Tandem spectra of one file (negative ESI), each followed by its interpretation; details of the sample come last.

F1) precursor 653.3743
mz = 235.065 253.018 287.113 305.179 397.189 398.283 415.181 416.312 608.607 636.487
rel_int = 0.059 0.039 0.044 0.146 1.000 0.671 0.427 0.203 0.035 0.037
Tentative composition C31H57O14-. A better scan would help confirm this. It comes off at 79.1 min. Energy setting: 35.

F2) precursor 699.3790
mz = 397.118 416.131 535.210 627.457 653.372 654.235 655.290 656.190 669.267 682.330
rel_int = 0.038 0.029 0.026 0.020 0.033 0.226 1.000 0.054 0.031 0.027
Tentative composition C32H59O16-. This ion alone may not settle the call. Much of the strong signal is not assigned to this ion. It comes off at 78.9 min. Energy setting: 35.

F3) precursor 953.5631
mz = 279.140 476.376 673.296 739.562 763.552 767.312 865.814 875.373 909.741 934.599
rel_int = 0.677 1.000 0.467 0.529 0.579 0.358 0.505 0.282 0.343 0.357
Composition C46H87N2O14P2-; not identified further. This ion alone may not settle the call. It comes off at 79.8 min. Energy setting: 35.

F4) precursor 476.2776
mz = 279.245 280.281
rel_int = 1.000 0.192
Ion C23H43NO7P-, likely [M-H]- of C23H44NO7P; structure open. Likely class: Glycerophospholipids. A better scan would help confirm this. It comes off at 79.6 min. Energy setting: 35.

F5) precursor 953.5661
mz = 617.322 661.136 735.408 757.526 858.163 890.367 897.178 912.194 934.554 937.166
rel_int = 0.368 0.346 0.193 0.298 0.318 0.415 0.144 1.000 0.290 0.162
Tentative composition C46H87N2O14P2-. This ion alone may not settle the call. Much of the strong signal is not assigned to this ion. It comes off at 79.7 min. Energy setting: 35.

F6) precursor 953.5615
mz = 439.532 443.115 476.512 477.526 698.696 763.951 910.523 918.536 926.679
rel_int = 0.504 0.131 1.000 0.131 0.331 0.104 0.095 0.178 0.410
Tentative composition C46H87N2O14P2-. This ion alone may not settle the call. It comes off at 78.5 min. Energy setting: 35.

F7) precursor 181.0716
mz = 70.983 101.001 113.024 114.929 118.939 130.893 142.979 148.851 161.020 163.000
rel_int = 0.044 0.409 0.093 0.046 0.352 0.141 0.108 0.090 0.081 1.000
Tentative composition C6H13O6-. Much of the strong signal is not assigned to this ion. It comes off at 79.0 min. Energy setting: 35.

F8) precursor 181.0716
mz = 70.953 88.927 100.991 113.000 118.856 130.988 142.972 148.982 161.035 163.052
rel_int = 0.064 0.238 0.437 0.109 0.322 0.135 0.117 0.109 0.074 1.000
Tentative composition C6H13O6-. Much of the strong signal is not assigned to this ion. It comes off at 78.6 min. Energy setting: 35.

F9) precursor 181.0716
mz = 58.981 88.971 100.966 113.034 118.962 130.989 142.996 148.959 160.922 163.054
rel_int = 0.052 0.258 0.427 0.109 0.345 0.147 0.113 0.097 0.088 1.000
Tentative composition C6H13O6-. Much of the strong signal is not assigned to this ion. It comes off at 79.1 min. Energy setting: 35.

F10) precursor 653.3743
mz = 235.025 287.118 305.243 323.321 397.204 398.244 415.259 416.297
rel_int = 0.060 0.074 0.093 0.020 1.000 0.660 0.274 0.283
Tentative composition C31H57O14-. A better scan would help confirm this. It comes off at 79.0 min. Energy setting: 35.

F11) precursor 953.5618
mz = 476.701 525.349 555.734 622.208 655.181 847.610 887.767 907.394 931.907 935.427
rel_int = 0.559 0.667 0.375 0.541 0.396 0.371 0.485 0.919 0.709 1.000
Tentative composition C46H87N2O14P2-. This ion alone may not settle the call. Much of the strong signal is not assigned to this ion. It comes off at 78.5 min. Energy setting: 35.

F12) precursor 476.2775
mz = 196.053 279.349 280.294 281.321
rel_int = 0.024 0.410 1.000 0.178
Composition C23H43NO7P-; not identified further. A better scan would help confirm this. Much of the strong signal is not assigned to this ion. It comes off at 79.9 min. Energy setting: 35.

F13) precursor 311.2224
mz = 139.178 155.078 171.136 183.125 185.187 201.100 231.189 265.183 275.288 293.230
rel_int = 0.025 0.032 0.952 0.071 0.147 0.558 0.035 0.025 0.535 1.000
Tentative composition C18H31O4-. Much of the strong signal is not assigned to this ion. It comes off at 78.6 min. Energy setting: 35.

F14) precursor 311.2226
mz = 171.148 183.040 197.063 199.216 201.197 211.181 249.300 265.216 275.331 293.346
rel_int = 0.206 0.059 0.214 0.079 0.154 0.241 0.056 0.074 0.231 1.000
Tentative composition C18H31O4-. Much of the strong signal is not assigned to this ion. It comes off at 79.2 min. Energy setting: 35.

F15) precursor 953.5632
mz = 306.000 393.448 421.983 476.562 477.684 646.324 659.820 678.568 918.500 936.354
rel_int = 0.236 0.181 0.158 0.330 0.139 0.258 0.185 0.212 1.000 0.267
Tentative composition C46H87N2O14P2-. This ion alone may not settle the call. Much of the strong signal is not assigned to this ion. It comes off at 79.8 min. Energy setting: 35.

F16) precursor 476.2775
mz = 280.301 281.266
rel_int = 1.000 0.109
Ion C23H43NO7P-, likely [M-H]- of C23H44NO7P; structure open. Likely class: Glycerophospholipids. A better scan would help confirm this. It comes off at 79.7 min. Energy setting: 35.
Peaks:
  280.301 C19H38N-

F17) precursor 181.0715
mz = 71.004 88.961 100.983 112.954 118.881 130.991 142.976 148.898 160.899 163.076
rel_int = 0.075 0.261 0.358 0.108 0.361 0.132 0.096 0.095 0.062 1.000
Tentative composition C6H13O6-. Much of the strong signal is not assigned to this ion. It comes off at 78.5 min. Energy setting: 35.

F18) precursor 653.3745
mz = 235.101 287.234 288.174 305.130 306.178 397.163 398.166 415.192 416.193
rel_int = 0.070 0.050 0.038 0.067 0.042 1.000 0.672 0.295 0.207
Tentative composition C31H57O14-. A better scan would help confirm this. Much of the strong signal is not assigned to this ion. It comes off at 78.9 min. Energy setting: 35.

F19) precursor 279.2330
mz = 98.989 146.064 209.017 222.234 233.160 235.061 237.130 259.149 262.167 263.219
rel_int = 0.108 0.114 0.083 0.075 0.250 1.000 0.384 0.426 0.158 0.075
Tentative composition C18H31O2-. Much of the strong signal is not assigned to this ion. It comes off at 79.9 min. Energy setting: 35.

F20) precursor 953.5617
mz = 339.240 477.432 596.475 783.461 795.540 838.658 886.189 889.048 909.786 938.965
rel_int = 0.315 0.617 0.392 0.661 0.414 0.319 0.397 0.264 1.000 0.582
Tentative composition C46H87N2O14P2-. This ion alone may not settle the call. Much of the strong signal is not assigned to this ion. It comes off at 78.6 min. Energy setting: 35.

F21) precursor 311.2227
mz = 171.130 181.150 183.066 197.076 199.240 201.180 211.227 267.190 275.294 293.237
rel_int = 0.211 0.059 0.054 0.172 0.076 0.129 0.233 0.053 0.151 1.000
Tentative composition C18H31O4-. Much of the strong signal is not assigned to this ion. It comes off at 79.1 min. Energy setting: 35.

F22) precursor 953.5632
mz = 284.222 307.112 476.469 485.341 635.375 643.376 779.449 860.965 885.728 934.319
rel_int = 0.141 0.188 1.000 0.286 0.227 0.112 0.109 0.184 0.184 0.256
Tentative composition C46H87N2O14P2-. This ion alone may not settle the call. It comes off at 79.8 min. Energy setting: 35.

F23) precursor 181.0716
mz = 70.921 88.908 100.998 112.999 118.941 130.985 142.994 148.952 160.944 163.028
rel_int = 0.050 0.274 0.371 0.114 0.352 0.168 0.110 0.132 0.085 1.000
Tentative composition C6H13O6-. Much of the strong signal is not assigned to this ion. It comes off at 79.6 min. Energy setting: 35.

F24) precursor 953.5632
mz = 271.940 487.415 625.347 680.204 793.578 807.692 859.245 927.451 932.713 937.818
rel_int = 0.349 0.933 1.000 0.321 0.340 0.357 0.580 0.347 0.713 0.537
Tentative composition C46H87N2O14P2-. This ion alone may not settle the call. Much of the strong signal is not assigned to this ion. It comes off at 79.9 min. Energy setting: 35.

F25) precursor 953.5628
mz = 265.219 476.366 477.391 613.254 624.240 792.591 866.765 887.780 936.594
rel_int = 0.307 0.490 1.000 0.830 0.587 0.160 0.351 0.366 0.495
A weak lead: LPE 18:2, C23H44NO7P, [2M-H]-. This ion alone may not settle the call. It comes off at 79.9 min. Energy setting: 35.
Peaks:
  477.391 C25H53N2O6-
  613.254 C26H47O12P2-

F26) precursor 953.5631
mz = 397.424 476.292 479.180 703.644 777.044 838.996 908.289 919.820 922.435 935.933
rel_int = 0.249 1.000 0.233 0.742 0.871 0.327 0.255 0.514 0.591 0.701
Tentative composition C46H87N2O14P2-. This ion alone may not settle the call. Much of the strong signal is not assigned to this ion. It comes off at 79.8 min. Energy setting: 35.

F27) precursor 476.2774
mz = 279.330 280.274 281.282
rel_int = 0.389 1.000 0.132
Composition C23H43NO7P-; not identified further. A better scan would help confirm this. It comes off at 79.8 min. Energy setting: 35.

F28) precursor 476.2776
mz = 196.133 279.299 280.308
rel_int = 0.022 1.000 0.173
Composition C23H43NO7P-; not identified further. A better scan would help confirm this. It comes off at 79.7 min. Energy setting: 35.

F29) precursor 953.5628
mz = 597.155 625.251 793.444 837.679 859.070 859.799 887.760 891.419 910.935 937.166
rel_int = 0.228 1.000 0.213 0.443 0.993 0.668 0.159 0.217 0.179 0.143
Tentative composition C46H87N2O14P2-. This ion alone may not settle the call. Much of the strong signal is not assigned to this ion. It comes off at 79.9 min. Energy setting: 35.

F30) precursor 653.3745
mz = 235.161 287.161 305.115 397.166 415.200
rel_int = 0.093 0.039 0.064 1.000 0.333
Tentative composition C31H57O14-. A better scan would help confirm this. Much of the strong signal is not assigned to this ion. It comes off at 78.9 min. Energy setting: 35.

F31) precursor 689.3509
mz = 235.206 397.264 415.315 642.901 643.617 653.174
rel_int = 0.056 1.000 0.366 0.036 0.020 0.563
Tentative composition C31H58ClO14-. This ion alone may not settle the call. It comes off at 79.1 min. Energy setting: 35.

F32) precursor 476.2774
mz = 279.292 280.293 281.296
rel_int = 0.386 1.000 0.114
Composition C23H43NO7P-; not identified further. A better scan would help confirm this. Much of the strong signal is not assigned to this ion. It comes off at 78.6 min. Energy setting: 35.

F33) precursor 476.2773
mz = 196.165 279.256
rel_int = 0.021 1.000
Ion C23H43NO7P-, likely [M-H]- of C23H44NO7P; structure open. Likely class: Glycerophospholipids. A better scan would help confirm this. It comes off at 79.5 min. Energy setting: 35.

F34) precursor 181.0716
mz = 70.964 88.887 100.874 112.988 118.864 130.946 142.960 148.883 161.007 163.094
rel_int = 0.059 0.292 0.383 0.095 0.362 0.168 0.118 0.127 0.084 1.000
Tentative composition C6H13O6-. Much of the strong signal is not assigned to this ion. It comes off at 79.5 min. Energy setting: 35.

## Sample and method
Listed for the study as a whole: Petroselinum crispum, blank sample
Mass spectrometer: LTQ-FT (Thermo Fisher Scientific)
Sample: tissue: shoot; cultivar: Paramount; organism: Petroselinum crispum; treatment: cultivation shelf grown
Title: LC-MS analysis of parsley
